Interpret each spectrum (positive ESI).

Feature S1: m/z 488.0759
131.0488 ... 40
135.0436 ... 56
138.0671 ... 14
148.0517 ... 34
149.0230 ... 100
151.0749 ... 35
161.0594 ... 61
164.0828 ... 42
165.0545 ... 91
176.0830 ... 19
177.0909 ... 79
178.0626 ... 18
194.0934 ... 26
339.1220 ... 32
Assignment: Unknown. RT 593 s.

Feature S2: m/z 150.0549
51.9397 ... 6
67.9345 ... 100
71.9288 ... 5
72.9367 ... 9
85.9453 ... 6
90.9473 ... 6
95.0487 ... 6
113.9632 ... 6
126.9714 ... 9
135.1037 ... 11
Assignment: Composition C8H8NO2+; not identified further. Much of the strong signal is not assigned to this ion. RT 567 s.

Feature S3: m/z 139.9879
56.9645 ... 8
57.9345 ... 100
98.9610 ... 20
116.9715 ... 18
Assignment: Likely inorganic or metal-containing ion. RT 518 s.

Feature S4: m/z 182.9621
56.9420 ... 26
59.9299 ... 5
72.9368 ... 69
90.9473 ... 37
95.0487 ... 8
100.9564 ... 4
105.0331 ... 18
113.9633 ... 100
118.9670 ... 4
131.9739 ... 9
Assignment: Likely inorganic or metal-containing ion. RT 597 s.

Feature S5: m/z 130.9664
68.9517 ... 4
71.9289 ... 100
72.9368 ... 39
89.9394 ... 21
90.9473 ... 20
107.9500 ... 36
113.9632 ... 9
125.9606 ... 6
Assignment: Likely inorganic or metal-containing ion. RT 545 s.

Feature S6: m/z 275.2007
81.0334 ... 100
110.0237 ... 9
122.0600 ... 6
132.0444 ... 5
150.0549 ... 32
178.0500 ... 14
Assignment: Best ion formula, uncertain: C18H27O2+. RT 565 s.

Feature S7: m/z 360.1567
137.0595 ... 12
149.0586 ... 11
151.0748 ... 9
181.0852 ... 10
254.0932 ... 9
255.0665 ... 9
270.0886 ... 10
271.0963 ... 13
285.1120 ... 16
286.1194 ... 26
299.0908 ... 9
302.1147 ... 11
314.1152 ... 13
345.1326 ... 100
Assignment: Low-mass fragments fit 137.0595 C8H9O2+. RT 565 s.

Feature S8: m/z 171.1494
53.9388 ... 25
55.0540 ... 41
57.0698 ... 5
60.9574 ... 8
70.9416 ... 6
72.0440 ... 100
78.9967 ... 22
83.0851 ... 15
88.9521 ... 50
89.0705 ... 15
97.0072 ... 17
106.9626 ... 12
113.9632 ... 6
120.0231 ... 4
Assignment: Peaks explained: 89.0705 C3H9N2O+, 83.0851 C6H11+, 72.0440 C3H6NO+, 55.0540 C4H7+. C9H19N2O+; most likely C9H18N2O as [M+H]+. No structure assigned. RT 598 s.
Chance of each structure for C9H18N2O [M+H]+: 3-Cyclohexyl-1,1-dimethylurea, CN(C)C(=O)NC1CCCCC1: 44% | other: 56%

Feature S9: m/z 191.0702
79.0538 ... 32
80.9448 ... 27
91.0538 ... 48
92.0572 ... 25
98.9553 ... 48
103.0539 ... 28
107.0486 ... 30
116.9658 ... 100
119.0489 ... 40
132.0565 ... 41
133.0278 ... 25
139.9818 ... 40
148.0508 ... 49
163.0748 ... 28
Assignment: Losses from the precursor: CO to 163.0748. Peaks explained: 119.0489 C8H7O+, 91.0538 C7H7+, 79.0538 C6H7+. Composition C11H11O3+; not identified further. RT 540 s.

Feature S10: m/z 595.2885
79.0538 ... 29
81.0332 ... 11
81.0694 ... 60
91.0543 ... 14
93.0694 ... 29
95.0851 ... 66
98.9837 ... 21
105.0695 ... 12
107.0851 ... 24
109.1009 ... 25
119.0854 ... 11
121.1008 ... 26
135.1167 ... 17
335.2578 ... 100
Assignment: Fragment formulas: 335.2578 C21H35O3+, 121.1008 C9H13+, 95.0851 C7H11+, 93.0694 C7H9+, 81.0694 C6H9+, 79.0538 C6H7+. Likely the lipid LPI 18:3 (C27H47O12P, [M+H]+). RT 640 s.

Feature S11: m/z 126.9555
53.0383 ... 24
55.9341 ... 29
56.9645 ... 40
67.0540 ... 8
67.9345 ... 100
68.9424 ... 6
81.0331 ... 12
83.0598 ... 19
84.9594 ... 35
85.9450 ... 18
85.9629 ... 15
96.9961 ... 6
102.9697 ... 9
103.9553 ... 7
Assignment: Likely inorganic or metal-containing ion. RT 598 s.

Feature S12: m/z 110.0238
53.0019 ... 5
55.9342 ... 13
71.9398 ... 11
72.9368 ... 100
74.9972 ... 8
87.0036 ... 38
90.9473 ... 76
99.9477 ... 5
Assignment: Best ion formula, uncertain: C5H4NO2+. May be an in-source fragment. Much of the strong signal is not assigned to this ion. RT 527 s.

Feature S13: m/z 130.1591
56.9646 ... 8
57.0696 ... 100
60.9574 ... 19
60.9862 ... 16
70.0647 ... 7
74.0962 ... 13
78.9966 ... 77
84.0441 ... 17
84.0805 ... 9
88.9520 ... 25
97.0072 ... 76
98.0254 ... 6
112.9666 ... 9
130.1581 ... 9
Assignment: Losses from the precursor: C4H8 to 74.0962. Fragments: 74.0962 C4H12N+, 57.0696 C4H9+. Best ion formula, uncertain: C8H20N+. Much of the strong signal is not assigned to this ion. RT 572 s.

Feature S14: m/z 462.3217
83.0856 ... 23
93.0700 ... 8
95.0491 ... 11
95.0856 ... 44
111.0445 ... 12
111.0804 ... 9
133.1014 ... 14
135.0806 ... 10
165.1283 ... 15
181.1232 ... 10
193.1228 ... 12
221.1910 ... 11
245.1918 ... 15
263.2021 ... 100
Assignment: Best ion formula, uncertain: C27H44NO5+. RT 553 s.

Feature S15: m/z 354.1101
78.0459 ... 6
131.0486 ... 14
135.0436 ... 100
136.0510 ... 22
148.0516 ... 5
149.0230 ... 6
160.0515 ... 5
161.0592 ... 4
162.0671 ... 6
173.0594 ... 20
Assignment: Formula candidates: C16H21NO6P+, score 0.09. RT 607 s.

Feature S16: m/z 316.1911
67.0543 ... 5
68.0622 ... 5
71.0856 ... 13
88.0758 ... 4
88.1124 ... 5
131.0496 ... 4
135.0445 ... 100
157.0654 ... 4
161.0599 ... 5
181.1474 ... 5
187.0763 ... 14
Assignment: Composition C19H26NO3+; not identified further. This scan alone may not settle the call. RT 643 s.

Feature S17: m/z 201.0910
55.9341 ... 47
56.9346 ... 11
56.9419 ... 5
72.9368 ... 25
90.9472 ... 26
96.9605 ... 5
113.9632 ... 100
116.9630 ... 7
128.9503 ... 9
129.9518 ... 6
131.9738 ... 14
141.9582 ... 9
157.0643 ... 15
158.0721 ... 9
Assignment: Composition C13H13O2+; not identified further. May be an in-source fragment. Much of the strong signal is not assigned to this ion. RT 569 s.

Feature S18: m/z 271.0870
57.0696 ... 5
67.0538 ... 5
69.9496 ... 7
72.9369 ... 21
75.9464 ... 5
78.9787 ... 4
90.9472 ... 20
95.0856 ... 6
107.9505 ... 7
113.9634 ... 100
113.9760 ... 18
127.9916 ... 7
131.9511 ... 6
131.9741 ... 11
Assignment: Likely iron adduct ion: FeC11H21NO3+. RT 611 s.

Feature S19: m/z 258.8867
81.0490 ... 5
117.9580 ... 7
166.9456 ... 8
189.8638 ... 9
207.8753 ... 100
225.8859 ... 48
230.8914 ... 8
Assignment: Likely inorganic or metal-containing ion. RT 566 s.

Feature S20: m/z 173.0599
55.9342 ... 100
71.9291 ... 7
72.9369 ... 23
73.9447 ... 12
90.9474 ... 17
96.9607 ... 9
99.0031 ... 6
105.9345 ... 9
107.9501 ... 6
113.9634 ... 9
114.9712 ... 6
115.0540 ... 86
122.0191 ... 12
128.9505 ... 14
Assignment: Best ion formula, uncertain: C11H9O2+. May be an in-source fragment. Much of the strong signal is not assigned to this ion. RT 593 s.

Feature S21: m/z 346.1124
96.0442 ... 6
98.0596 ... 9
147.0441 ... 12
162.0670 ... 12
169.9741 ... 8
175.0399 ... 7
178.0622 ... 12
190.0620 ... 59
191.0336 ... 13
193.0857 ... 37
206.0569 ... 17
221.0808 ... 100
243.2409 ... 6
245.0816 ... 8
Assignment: Fragment formulas: 221.0808 C12H13O4+, 193.0857 C11H13O3+, 191.0336 C10H7O4+. Best ion formula, uncertain: C18H20NO4S+. RT 543 s.

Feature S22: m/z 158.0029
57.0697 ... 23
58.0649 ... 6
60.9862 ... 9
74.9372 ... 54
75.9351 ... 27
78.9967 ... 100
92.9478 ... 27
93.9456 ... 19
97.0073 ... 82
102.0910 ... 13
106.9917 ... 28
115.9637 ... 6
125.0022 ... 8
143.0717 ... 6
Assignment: No annotation. RT 599 s.

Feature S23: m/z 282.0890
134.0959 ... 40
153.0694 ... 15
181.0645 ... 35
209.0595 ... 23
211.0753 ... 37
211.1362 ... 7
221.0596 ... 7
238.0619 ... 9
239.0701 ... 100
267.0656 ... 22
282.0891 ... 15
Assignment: Low-mass fragments fit 134.0959 C9H12N+. Formula candidates: C14H17ClNO3+, score 0.26. RT 569 s.

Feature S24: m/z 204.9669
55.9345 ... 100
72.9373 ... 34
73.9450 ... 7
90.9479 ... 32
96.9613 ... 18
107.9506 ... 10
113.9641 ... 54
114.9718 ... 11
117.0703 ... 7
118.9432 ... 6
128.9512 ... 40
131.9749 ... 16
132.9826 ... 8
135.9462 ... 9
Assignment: Likely inorganic or metal-containing ion. RT 605 s.

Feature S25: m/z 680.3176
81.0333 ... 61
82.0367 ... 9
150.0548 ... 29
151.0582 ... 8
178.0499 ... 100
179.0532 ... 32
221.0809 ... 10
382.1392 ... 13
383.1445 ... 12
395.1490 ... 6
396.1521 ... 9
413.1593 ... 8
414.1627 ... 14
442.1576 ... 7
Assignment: Low-mass fragments fit 81.0333 C5H5O+. Formula candidates: C36H46N3O10+, score 0.10. RT 565 s.

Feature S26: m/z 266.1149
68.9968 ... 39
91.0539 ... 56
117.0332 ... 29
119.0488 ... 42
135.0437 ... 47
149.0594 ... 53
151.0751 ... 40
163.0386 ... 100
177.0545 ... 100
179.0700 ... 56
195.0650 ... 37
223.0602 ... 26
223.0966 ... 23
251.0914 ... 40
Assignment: Low-mass fragments fit 151.0751 C9H11O2+, 91.0539 C7H7+. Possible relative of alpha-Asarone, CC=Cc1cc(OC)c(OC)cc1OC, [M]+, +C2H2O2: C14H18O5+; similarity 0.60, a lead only. RT 566 s.

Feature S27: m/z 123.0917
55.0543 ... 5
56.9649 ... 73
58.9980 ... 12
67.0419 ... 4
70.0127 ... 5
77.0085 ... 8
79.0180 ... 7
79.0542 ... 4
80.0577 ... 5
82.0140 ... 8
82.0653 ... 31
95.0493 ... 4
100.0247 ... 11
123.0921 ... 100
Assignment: Low-mass fragments fit 82.0653 C5H8N+, 79.0542 C6H7+, 55.0543 C4H7+. RT 639 s.

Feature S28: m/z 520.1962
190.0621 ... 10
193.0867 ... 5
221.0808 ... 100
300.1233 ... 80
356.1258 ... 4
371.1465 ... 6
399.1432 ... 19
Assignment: Best ion formula, uncertain: C29H30NO8+. This ion alone may not settle the call. RT 542 s.

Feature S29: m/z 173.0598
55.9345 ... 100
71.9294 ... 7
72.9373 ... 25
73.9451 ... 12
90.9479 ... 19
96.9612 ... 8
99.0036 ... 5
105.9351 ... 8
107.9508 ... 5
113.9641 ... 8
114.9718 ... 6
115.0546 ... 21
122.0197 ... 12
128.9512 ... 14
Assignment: Best ion formula, uncertain: C11H9O2+. May be an in-source fragment. Much of the strong signal is not assigned to this ion. RT 570 s.

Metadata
Sample origin: Piper fimbriulatum
Sample: method: Orbitrap ID-X, LC-MS/MS
Study: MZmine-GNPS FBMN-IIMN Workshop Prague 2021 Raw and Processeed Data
